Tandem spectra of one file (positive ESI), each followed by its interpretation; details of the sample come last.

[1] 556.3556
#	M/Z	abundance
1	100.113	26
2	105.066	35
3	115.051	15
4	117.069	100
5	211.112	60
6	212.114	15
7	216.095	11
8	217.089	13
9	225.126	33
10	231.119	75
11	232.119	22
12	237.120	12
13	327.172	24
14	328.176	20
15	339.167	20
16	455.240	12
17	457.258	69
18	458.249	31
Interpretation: Fragments with one fitting formula: 100.113 C6H14N+. RT = 6.2 min

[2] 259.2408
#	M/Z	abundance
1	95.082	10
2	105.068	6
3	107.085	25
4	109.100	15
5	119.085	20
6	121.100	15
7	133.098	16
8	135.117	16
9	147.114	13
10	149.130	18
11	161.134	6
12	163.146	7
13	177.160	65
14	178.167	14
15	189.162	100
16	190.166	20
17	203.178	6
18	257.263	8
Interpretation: Ion formula C19H31+; adduct and structure open. This scan alone may not settle the call. RT = 7.2 min.
Fragment ions: 105.068 = C8H9+; 107.085 = C8H11+; 109.100 = C8H13+; 119.085 = C9H11+; 121.100 = C9H13+; 135.117 = C10H15+; 161.134 = C12H17+ (C7H14 lost); 189.162 = C14H21+ (C5H10 lost); 203.178 = C15H23+ (C4H8 lost)

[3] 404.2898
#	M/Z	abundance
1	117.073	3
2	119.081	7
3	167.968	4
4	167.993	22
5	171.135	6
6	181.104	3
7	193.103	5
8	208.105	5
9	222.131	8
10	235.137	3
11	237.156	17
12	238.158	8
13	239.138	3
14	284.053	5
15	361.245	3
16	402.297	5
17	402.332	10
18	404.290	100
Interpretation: Ion formula C26H39NNaO+; adduct and structure open. Another ion of the same compound would help confirm this. RT = 7.4 min

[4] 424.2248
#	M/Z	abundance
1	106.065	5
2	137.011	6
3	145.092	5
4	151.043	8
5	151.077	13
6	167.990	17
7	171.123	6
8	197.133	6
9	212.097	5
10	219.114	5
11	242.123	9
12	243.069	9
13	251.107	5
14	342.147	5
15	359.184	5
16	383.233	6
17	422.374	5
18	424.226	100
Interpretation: Fragments with one fitting formula: 106.065 C7H8N+. Ranked ion formulas (unconfirmed): C21H34N3O4S+, score 0.09. RT = 7.1 min

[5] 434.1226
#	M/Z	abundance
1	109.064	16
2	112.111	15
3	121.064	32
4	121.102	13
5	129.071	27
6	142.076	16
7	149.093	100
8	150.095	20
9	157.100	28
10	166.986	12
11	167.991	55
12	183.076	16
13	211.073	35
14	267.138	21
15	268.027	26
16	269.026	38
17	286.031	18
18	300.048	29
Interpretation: Fragments with one fitting formula: 121.102 C9H13+, 112.111 C7H14N+. RT = 6.7 min

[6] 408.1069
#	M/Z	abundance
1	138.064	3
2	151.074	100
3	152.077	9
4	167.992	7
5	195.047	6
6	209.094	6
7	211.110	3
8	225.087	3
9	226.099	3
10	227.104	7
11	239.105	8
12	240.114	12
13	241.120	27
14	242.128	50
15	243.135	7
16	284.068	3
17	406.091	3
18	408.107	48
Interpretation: Ranked ion formulas (unconfirmed): C14H22N3O9S+, score 0.12. RT = 6.8 min

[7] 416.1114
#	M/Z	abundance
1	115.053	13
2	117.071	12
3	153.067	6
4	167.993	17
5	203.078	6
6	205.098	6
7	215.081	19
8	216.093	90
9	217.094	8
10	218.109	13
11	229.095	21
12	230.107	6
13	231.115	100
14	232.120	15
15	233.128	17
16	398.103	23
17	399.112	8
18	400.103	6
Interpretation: Losses from the precursor: H2O to 398.103. Ranked ion formulas (unconfirmed): C17H23NO9P+, score 0.54; C16H22N3O8S+, score 0.37. If right, neutral C17H22NO9P, [M+H]+. Under C17H23NO9P+: fragment formulas: 398.103 C17H21NO8P+, 231.115 C11H20O3P+, 215.081 C10H16O3P+, 205.098 C9H18O3P+, 153.067 C5H14O3P+, 117.071 C9H9+, 115.053 C9H7+. RT = 7.1 min

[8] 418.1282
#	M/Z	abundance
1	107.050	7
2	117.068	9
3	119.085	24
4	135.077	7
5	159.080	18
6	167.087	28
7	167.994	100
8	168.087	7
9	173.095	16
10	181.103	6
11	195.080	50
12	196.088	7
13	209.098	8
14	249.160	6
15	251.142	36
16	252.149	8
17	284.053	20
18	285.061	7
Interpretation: Fragments with one fitting formula: 119.085 C9H11+. Ranked ion formulas (unconfirmed): C19H25NNaO6S+, score 0.09. RT = 7.5 min

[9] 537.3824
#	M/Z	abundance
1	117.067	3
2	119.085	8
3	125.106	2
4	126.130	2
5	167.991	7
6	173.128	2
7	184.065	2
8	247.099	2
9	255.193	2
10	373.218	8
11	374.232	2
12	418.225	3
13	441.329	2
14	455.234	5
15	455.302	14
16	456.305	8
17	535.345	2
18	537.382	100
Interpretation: Unknown. RT = 6.6 min

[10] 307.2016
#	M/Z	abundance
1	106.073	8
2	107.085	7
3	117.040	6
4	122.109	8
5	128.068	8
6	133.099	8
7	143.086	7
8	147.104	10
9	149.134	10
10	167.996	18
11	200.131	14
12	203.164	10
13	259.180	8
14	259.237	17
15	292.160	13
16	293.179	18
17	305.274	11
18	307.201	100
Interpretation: Ion formula C20H28NaO+; adduct and structure open. Another ion of the same compound would help confirm this. RT = 7.0 min

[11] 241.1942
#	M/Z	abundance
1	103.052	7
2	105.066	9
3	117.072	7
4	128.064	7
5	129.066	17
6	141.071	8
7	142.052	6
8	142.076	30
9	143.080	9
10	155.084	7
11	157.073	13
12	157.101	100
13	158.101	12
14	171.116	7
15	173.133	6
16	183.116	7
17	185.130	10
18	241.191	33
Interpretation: Ranked ion formulas (unconfirmed): C18H25+, score 0.77. Under C18H25+: peaks explained: 183.116 C14H15+, 173.133 C13H17+, 171.116 C13H15+, 157.101 C12H13+, 155.084 C12H11+, 141.071 C11H9+. RT = 6.6 min

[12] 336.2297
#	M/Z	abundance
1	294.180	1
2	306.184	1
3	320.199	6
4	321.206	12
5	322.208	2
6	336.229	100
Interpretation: Best ion formula, uncertain: C23H30NO+. RT = 7.5 min.
Fragment ions: 306.184 = C21H24NO+ (C2H6 lost); 320.199 = C22H26NO+ (CH4 lost); 336.229 = C23H30NO+ precursor

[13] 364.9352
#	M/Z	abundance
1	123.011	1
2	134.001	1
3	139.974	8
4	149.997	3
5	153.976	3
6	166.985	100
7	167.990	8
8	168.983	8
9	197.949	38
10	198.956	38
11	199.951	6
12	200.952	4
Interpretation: Reads as inorganic or metal-containing ion. RT = 6.8 min

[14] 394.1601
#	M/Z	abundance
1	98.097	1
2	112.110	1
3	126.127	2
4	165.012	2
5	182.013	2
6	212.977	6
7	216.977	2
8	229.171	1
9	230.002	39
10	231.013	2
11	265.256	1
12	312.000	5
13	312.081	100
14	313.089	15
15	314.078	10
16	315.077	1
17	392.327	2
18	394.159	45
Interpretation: Ranked ion formulas (unconfirmed): C18H24N3O7+, score 0.22. RT = 5.8 min

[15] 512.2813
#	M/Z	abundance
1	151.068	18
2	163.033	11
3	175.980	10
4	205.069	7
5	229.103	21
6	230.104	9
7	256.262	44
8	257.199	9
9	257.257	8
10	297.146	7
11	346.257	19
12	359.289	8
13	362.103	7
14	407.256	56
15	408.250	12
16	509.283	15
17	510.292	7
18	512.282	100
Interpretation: No confident match or formula. RT = 7.1 min

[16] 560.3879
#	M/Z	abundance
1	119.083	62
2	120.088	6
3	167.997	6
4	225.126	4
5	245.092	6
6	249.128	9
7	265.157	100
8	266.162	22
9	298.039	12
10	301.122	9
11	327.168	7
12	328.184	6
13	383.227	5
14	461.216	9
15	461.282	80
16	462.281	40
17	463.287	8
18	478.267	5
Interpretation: Best ion formula, uncertain: C30H55O9+. What was isolated is the M+1 isotope of that ion. RT = 6.4 min

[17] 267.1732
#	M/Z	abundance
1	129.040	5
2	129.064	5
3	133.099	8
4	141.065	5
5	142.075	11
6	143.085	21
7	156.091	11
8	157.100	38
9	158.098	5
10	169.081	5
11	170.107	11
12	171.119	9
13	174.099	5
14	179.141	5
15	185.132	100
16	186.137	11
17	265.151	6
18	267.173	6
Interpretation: Ranked ion formulas (unconfirmed): C19H23O+, score 0.55. Under C19H23O+: fragment formulas: 185.132 C14H17+, 157.100 C12H13+, 143.085 C11H11+. RT = 6.2 min

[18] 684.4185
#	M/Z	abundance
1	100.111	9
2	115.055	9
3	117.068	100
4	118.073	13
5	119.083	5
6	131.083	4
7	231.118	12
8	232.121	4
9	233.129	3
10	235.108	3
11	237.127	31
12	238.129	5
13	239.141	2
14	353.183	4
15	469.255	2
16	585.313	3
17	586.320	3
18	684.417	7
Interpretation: Tentatively the lipid PS O-28:2 (C34H64NO9P, [M+Na]+). Another ion of the same compound would help confirm this. RT = 6.8 min.
Fragment ions: 100.111 = C6H14N+; 115.055 = C9H7+; 684.417 = C34H64NNaO9P+ precursor

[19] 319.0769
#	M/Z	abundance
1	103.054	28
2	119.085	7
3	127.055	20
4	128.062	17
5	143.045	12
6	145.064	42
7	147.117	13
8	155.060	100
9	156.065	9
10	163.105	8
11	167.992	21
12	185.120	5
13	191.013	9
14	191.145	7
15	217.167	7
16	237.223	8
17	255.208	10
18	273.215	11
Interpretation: Losses from the precursor: C6H8O6 to 143.045. Ranked ion formulas (unconfirmed): C11H15N2O9+, score 0.32. RT = 6.0 min

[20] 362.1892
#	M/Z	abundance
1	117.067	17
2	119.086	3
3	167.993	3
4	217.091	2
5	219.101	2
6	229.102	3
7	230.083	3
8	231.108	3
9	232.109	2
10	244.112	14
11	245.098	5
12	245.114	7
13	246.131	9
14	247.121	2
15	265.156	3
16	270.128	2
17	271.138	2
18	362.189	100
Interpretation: Fragments with one fitting formula: 119.086 C9H11+. Ranked ion formulas (unconfirmed): C19H28N3O2S+, score 0.10. RT = 6.1 min

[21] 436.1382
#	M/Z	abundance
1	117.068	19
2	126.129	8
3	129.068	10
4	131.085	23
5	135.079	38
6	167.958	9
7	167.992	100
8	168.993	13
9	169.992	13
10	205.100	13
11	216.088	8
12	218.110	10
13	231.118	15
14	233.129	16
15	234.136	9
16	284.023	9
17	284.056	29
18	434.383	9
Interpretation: Fragments with one fitting formula: 126.129 C8H16N+. Ranked ion formulas (unconfirmed): C19H27NNaO7S+, score 0.11. RT = 6.4 min

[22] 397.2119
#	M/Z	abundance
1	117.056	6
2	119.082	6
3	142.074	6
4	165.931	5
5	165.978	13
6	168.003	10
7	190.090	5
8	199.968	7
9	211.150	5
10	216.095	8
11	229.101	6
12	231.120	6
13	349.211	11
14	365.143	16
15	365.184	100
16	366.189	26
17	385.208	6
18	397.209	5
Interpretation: Best ion formula, uncertain: C23H29N2O4+. RT = 7.3 min.
Fragment ions: 119.082 = C4H11N2O2+; 365.184 = C22H25N2O3+ (CH4O lost); 397.209 = C23H29N2O4+ precursor

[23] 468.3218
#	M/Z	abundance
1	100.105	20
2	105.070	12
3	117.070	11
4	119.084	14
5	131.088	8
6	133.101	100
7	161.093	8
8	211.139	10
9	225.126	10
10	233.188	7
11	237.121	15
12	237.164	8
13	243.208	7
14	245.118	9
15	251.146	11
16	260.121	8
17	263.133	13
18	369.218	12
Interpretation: Fragments with one fitting formula: 133.101 C10H13+, 117.070 C9H9+, 105.070 C8H9+. RT = 5.9 min

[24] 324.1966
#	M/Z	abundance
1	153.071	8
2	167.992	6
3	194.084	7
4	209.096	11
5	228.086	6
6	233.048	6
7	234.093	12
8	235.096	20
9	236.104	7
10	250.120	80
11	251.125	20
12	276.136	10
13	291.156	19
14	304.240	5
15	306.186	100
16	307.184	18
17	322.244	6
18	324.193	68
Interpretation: Best ion formula, uncertain: C21H26NO2+. RT = 6.1 min.
Fragment ions: 153.071 = C12H9+; 209.096 = C15H13O+; 250.120 = C17H16NO+ (C4H10O lost); 276.136 = C19H18NO+ (C2H8O lost); 306.186 = C21H24NO+ (H2O lost); 324.193 = C21H26NO2+ precursor

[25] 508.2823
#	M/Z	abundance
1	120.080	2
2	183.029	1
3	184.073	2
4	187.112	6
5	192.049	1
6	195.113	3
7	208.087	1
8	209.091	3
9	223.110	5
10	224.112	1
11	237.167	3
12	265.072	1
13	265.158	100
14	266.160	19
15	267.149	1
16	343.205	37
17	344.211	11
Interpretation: Ranked ion formulas (unconfirmed): C27H43NO6P+, score 0.23. RT = 5.9 min

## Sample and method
Source given for the study: animalia
MS platform: maXis
Preparation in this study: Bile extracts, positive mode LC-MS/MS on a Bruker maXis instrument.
Material: bile
Method: positive mode LC-MS/MS, maXis
Title: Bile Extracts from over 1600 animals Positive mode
Keywords: Bile Acids, Animals, Bile Salts
